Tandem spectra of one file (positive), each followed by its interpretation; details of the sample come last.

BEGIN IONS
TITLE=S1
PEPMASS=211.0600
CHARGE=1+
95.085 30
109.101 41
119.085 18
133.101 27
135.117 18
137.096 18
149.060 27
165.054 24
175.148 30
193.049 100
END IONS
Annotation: C10H11O5+; most likely C10H10O5 as [M+H]+. No structure assigned. Retention 489 s.
Peaks: 95.085 C7H11+; 149.060 C9H9O2+; 165.054 C9H9O3+; 193.049 C10H9O4+

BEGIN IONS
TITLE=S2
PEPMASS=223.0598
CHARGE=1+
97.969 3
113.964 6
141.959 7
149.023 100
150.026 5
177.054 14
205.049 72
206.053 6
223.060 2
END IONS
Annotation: C11H11O5+; most likely C11H10O5 as [M+H]+. No structure assigned. This scan alone may not settle the call. Retention 490 s.
Peaks: 149.023 C8H5O3+; 177.054 C10H9O3+; 205.049 C11H9O4+; 223.060 C11H11O5+ precursor

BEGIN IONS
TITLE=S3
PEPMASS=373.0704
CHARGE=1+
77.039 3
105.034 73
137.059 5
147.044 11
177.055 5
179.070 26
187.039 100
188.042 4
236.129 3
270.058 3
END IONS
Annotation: The ion at 187.039 would be the monomer if this is a proton-bound dimer. Formula candidates: C14H17N2O8S+ (85% of fragment height). Retention 495 s.

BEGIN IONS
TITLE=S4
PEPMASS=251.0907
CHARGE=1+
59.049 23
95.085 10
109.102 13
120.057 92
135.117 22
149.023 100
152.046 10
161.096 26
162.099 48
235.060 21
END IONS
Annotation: C13H15O5+; most likely C13H14O5 as [M+H]+. No structure assigned. Retention 496 s.
Peaks: 59.049 C3H7O+; 95.085 C7H11+; 135.117 C10H15+; 149.023 C8H5O3+; 161.096 C11H13O+; 235.060 C12H11O5+

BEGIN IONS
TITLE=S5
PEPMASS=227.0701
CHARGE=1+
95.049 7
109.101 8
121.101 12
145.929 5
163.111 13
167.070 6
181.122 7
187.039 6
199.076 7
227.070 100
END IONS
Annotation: Tentative composition C14H11O3+. May be an in-source fragment. Retention 497 s.

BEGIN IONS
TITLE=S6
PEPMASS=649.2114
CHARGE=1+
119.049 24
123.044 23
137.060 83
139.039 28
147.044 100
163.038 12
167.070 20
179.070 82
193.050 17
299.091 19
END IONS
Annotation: [M+H]+ of C31H36O15; a weak lead is COc1cc(C(c2c(O)cc(O)c3c2OC(c2ccc(O)c(O)c2)C(O)C3)C(CO)OC2OC(CO)C(O)C(O)C2O)ccc1O or something close to it. Retention 497 s.
Peaks: 119.049 C8H7O+; 123.044 C7H7O2+; 137.060 C8H9O2+; 139.039 C7H7O3+; 147.044 C9H7O2+; 163.038 C9H7O3+; 167.070 C9H11O3+; 179.070 C10H11O3+; 193.050 C10H9O4+; 299.091 C17H15O5+

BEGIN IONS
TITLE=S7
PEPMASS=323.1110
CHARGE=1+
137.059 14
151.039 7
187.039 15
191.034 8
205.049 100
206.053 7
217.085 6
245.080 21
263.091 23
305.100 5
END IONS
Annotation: C16H19O7+; most likely C16H18O7 as [M+H]+. No structure assigned. Retention 499 s.
Peaks: 137.059 C8H9O2+; 151.039 C8H7O3+; 187.039 C11H7O3+; 191.034 C10H7O4+; 205.049 C11H9O4+; 217.085 C13H13O3+; 245.080 C14H13O4+; 263.091 C14H15O5+; 305.100 C16H17O6+

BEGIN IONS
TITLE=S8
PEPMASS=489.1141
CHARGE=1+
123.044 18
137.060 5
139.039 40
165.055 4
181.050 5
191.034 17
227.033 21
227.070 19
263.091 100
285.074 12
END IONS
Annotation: Tentative composition C20H26O12P+. Retention 500 s.
Possible structures for C20H25O12P [M+H]+ (probability): 0.14 CC(C)(O)C1Cc2cc3ccc(=O)oc3c(OC3OC(COP(=O)(O)O)CC(O)C3O)c2O1 (in silico); 0.86 not listed
Peaks: 123.044 C7H7O2+; 137.060 C8H9O2+; 139.039 C7H7O3+; 165.055 C9H9O3+; 181.050 C9H9O4+; 191.034 C10H7O4+; 227.070 C14H11O3+

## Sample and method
The study covers: Bacteria, Fungi
Mass spectrometer: Q Exactive Plus
Preparation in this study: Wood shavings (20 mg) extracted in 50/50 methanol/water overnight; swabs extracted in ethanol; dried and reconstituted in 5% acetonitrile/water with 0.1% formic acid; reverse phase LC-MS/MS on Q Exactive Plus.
Extract: 50% methanol soak
Method: reverse phase LC-MS/MS, Q Exactive Plus
Material: wood shavings extract
Data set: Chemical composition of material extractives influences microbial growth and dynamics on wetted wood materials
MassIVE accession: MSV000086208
